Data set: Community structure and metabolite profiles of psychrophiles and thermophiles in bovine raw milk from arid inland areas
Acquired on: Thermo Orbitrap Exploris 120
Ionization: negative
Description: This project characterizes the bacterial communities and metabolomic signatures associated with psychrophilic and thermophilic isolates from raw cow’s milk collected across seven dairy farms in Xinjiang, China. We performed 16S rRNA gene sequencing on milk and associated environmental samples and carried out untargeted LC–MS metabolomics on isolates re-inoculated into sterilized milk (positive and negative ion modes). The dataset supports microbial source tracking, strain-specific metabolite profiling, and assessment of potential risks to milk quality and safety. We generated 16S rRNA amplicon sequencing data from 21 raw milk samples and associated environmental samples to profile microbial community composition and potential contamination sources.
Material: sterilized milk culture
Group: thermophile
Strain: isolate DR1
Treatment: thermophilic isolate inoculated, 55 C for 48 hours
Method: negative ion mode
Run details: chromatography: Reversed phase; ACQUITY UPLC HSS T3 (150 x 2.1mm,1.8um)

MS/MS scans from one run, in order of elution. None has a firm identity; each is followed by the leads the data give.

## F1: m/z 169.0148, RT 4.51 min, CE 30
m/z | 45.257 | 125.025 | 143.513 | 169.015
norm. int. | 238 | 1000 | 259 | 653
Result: Likely formula C7H6O5 ([M-H]-, ion C7H5O5-). This scan alone may not settle the call. Estimated probability 0.87.
Peaks: m/z 125.025 C6H5O3- loss of CO2; m/z 169.015 C7H5O5- precursor
Ranked candidates for C7H6O5 [M-H]-: 30% Phloroglucinol carboxylic acid, O=C(O)c1c(O)cc(O)cc1O; 8% Gallic acid, O=C(O)c1cc(O)c(O)c(O)c1; 62% something else

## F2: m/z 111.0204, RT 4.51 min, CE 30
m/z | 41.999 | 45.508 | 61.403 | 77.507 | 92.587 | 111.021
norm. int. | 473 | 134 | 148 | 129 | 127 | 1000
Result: The ion is C4H3N2O2-. This scan alone may not settle the call.

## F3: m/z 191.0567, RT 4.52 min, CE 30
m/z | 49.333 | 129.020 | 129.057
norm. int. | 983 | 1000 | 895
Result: The ion is C7H11O6-. This ion alone may not settle the call. Estimated probability 0.98.
Peaks: m/z 129.020 C5H5O4- loss of C2H6O2; m/z 129.057 C6H9O3- loss of CH2O3

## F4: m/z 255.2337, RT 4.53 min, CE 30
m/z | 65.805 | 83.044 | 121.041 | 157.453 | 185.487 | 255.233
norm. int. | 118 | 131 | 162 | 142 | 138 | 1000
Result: Best ion formula, uncertain: C16H31O2-. This scan alone may not settle the call. The spectrum may be mixed.

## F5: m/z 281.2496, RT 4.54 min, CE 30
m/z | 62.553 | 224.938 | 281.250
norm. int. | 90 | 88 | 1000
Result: Best ion formula, uncertain: C18H33O2-. This scan alone may not settle the call.

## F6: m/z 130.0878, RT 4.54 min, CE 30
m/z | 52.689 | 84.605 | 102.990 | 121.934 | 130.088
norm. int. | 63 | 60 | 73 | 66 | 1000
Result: The ion is C6H12NO2-. This scan alone may not settle the call.

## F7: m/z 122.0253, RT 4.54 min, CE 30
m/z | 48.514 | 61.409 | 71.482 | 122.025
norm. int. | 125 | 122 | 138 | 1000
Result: The ion is C6H4NO2-. This scan alone may not settle the call.

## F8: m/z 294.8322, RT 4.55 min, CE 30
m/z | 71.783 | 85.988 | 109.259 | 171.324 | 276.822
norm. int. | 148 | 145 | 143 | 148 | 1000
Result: Likely inorganic or metal-containing ion. This scan alone may not settle the call. Estimated probability 0.78.

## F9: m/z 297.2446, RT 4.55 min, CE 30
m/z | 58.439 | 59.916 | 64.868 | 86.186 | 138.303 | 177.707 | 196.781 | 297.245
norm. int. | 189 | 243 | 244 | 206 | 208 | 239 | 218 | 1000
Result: The ion is C18H33O3-. This scan alone may not settle the call. Some main peaks are unassigned, so the spectrum may be mixed.

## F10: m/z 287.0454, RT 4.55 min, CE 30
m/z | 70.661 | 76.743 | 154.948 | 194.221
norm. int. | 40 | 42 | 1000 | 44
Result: Likely inorganic or metal-containing ion. This scan alone may not settle the call. Estimated probability 0.78.

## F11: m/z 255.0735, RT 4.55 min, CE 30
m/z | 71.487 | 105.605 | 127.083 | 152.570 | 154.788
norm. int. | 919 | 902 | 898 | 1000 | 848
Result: Best ion formula, uncertain: C8H15O9-. This ion alone may not settle the call. Some main peaks are unassigned, so the spectrum may be mixed.

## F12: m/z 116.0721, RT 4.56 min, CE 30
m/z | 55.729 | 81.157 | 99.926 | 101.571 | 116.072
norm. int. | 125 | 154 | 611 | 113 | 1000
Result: The ion is C5H10NO2-. This scan alone may not settle the call.

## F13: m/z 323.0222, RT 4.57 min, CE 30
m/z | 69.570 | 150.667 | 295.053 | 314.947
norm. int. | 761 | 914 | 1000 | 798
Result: Likely inorganic or metal-containing ion. This scan alone may not settle the call. Estimated probability 0.78.

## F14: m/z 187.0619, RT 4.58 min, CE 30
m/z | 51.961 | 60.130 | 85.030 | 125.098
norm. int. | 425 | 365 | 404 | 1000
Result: Best ion formula, uncertain: C8H11O5-. Some main peaks are unassigned, so the spectrum may be mixed. The spectrum may be mixed.

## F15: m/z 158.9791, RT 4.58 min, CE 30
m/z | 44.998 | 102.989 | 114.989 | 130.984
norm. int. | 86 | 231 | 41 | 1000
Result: Likely magnesium adduct ion: MgC3H3O6-. Estimated probability 0.86.

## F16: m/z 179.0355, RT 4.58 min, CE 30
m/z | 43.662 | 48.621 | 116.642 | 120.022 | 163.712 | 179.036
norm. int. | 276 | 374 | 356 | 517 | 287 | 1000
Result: The ion is C9H7O4-. This scan alone may not settle the call.

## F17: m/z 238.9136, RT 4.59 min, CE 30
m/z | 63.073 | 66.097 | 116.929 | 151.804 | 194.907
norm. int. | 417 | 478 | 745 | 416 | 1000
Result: Likely inorganic or metal-containing ion. Estimated probability 0.65.

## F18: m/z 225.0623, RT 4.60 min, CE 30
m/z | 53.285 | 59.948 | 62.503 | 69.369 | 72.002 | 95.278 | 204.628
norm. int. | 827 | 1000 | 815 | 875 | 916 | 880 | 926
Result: The ion is C7H13O8-. This scan alone may not settle the call. Some main peaks are unassigned, so the spectrum may be mixed.

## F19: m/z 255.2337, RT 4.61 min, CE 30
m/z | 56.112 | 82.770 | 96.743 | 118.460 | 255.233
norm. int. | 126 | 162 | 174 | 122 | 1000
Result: The ion is C16H31O2-. This scan alone may not settle the call. The spectrum may be mixed.

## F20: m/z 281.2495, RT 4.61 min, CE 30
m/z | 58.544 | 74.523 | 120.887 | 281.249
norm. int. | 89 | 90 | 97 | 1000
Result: The ion is C18H33O2-. This scan alone may not settle the call.

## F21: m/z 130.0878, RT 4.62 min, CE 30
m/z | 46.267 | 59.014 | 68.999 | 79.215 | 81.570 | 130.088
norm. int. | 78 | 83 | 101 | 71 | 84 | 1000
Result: The ion is C6H12NO2-. This scan alone may not settle the call.

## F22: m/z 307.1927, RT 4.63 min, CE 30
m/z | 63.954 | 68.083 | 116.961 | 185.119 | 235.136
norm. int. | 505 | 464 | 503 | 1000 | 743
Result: Best ion formula, uncertain: C18H27O4-.

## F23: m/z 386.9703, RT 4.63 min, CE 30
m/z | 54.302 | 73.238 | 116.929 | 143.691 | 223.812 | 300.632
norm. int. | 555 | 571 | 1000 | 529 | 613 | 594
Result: Likely inorganic or metal-containing ion. This scan alone may not settle the call. Estimated probability 0.78.

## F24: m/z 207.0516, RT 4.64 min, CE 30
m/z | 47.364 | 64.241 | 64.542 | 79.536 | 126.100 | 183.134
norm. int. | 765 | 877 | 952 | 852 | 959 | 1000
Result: The ion is C7H11O7-. This scan alone may not settle the call. Some main peaks are unassigned, so the spectrum may be mixed.

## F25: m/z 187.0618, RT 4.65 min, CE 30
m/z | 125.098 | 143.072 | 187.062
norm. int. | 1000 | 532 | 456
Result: Likely formula C8H12O5 ([M-H]-, ion C8H11O5-).
